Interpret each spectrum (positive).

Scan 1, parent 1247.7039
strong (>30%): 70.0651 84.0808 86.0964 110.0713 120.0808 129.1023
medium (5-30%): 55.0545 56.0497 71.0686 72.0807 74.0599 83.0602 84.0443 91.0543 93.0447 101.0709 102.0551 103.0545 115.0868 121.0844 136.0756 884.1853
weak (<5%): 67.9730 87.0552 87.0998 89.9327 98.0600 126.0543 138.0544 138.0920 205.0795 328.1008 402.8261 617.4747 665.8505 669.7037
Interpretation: Fragments with one fitting formula: 136.0756 C8H10NO+, 129.1023 C6H13N2O+, 120.0808 C8H10N+, 115.0868 C5H11N2O+, 110.0713 C5H8N3+, 103.0545 C8H7+, 102.0551 C4H8NO2+, 101.0709 C4H9N2O+, 93.0447 C5H5N2+, 91.0543 C7H7+, 86.0964 C5H12N+, 84.0808 C5H10N+, 84.0443 C4H6NO+, 83.0602 C4H7N2+, 74.0599 C3H8NO+, 72.0807 C4H10N+, 70.0651 C4H8N+, 56.0497 C3H6N+, 55.0545 C4H7+. Retention time: 5.1 min.

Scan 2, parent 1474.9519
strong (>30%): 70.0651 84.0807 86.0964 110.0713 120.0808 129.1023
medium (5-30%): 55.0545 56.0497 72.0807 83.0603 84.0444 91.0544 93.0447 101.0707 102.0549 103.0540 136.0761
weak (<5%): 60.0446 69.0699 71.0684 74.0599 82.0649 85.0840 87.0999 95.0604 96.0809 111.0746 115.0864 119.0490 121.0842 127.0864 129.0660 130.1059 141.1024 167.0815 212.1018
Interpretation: Fragments with one fitting formula: 136.0761 C8H10NO+, 129.1023 C6H13N2O+, 120.0808 C8H10N+, 110.0713 C5H8N3+, 103.0540 C8H7+, 102.0549 C4H8NO2+, 101.0707 C4H9N2O+, 93.0447 C5H5N2+, 91.0544 C7H7+, 86.0964 C5H12N+, 84.0807 C5H10N+, 84.0444 C4H6NO+, 83.0603 C4H7N2+, 72.0807 C4H10N+, 70.0651 C4H8N+, 56.0497 C3H6N+, 55.0545 C4H7+. Retention time: 5.1 min.

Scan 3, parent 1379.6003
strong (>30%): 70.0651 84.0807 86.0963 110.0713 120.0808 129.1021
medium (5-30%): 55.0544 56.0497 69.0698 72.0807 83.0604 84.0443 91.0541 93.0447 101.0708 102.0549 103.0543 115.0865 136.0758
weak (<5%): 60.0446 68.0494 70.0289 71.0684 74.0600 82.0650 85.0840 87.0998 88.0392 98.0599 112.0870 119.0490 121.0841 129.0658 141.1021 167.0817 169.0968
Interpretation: Fragments with one fitting formula: 136.0758 C8H10NO+, 129.1021 C6H13N2O+, 120.0808 C8H10N+, 115.0865 C5H11N2O+, 110.0713 C5H8N3+, 103.0543 C8H7+, 102.0549 C4H8NO2+, 101.0708 C4H9N2O+, 93.0447 C5H5N2+, 91.0541 C7H7+, 86.0963 C5H12N+, 84.0807 C5H10N+, 84.0443 C4H6NO+, 83.0604 C4H7N2+, 72.0807 C4H10N+, 70.0651 C4H8N+, 69.0698 C5H9+, 56.0497 C3H6N+, 55.0544 C4H7+. Retention time: 5.1 min.

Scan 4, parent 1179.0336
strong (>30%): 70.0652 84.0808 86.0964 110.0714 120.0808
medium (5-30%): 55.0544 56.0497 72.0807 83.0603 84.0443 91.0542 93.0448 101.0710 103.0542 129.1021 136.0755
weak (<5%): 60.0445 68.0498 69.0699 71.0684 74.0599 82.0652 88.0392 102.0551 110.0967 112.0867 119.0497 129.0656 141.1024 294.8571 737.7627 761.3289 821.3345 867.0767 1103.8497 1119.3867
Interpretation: Fragments with one fitting formula: 136.0755 C8H10NO+, 129.1021 C6H13N2O+, 120.0808 C8H10N+, 110.0714 C5H8N3+, 103.0542 C8H7+, 101.0710 C4H9N2O+, 93.0448 C5H5N2+, 91.0542 C7H7+, 86.0964 C5H12N+, 84.0808 C5H10N+, 84.0443 C4H6NO+, 83.0603 C4H7N2+, 72.0807 C4H10N+, 70.0652 C4H8N+, 56.0497 C3H6N+, 55.0544 C4H7+. Retention time: 5.1 min.

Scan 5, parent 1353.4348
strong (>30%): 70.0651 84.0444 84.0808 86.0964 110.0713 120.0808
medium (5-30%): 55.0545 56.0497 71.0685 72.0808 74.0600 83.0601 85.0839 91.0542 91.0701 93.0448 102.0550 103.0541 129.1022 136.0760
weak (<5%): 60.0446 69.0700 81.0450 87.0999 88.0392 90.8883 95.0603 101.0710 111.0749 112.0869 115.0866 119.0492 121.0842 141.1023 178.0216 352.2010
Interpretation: Fragments with one fitting formula: 136.0760 C8H10NO+, 129.1022 C6H13N2O+, 120.0808 C8H10N+, 110.0713 C5H8N3+, 103.0541 C8H7+, 102.0550 C4H8NO2+, 93.0448 C5H5N2+, 91.0542 C7H7+, 86.0964 C5H12N+, 84.0808 C5H10N+, 84.0444 C4H6NO+, 83.0601 C4H7N2+, 74.0600 C3H8NO+, 72.0808 C4H10N+, 70.0651 C4H8N+, 56.0497 C3H6N+, 55.0545 C4H7+. Retention time: 5.1 min.

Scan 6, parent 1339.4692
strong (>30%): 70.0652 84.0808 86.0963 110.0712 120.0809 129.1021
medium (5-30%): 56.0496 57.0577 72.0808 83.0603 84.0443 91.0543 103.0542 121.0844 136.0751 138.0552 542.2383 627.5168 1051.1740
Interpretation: Fragments with one fitting formula: 138.0552 C7H8NO2+, 129.1021 C6H13N2O+, 120.0809 C8H10N+, 110.0712 C5H8N3+, 103.0542 C8H7+, 91.0543 C7H7+, 86.0963 C5H12N+, 84.0808 C5H10N+, 84.0443 C4H6NO+, 83.0603 C4H7N2+, 72.0808 C4H10N+, 70.0652 C4H8N+, 56.0496 C3H6N+. Retention time: 5.1 min.

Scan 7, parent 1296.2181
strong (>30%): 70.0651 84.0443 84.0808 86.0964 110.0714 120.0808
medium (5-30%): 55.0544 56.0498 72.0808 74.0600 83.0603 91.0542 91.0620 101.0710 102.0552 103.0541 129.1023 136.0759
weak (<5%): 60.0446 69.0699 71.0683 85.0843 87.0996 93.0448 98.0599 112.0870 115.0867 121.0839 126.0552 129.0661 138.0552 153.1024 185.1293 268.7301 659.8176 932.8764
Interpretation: Fragments with one fitting formula: 136.0759 C8H10NO+, 129.1023 C6H13N2O+, 120.0808 C8H10N+, 110.0714 C5H8N3+, 103.0541 C8H7+, 102.0552 C4H8NO2+, 101.0710 C4H9N2O+, 91.0542 C7H7+, 86.0964 C5H12N+, 84.0808 C5H10N+, 84.0443 C4H6NO+, 83.0603 C4H7N2+, 74.0600 C3H8NO+, 72.0808 C4H10N+, 70.0651 C4H8N+, 56.0498 C3H6N+, 55.0544 C4H7+. Retention time: 5.1 min.

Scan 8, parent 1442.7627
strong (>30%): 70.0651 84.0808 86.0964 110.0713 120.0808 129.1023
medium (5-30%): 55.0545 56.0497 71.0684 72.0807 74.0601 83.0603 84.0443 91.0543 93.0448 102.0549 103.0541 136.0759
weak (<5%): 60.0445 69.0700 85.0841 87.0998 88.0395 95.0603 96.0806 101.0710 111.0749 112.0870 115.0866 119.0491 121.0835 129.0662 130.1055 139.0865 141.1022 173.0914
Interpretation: Fragments with one fitting formula: 136.0759 C8H10NO+, 129.1023 C6H13N2O+, 120.0808 C8H10N+, 110.0713 C5H8N3+, 103.0541 C8H7+, 102.0549 C4H8NO2+, 93.0448 C5H5N2+, 91.0543 C7H7+, 86.0964 C5H12N+, 84.0808 C5H10N+, 84.0443 C4H6NO+, 83.0603 C4H7N2+, 74.0601 C3H8NO+, 72.0807 C4H10N+, 70.0651 C4H8N+, 56.0497 C3H6N+, 55.0545 C4H7+. Retention time: 5.1 min.

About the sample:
Organism or sample type: Mus musculus
MS platform: Q Exactive
Study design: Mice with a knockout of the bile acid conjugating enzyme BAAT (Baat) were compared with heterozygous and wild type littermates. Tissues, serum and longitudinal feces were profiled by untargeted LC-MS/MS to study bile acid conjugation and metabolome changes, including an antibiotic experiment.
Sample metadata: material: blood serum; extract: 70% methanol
Data set: BAAT knockout mouse metabolome
Tags: Mouse, bile acid, BAAT
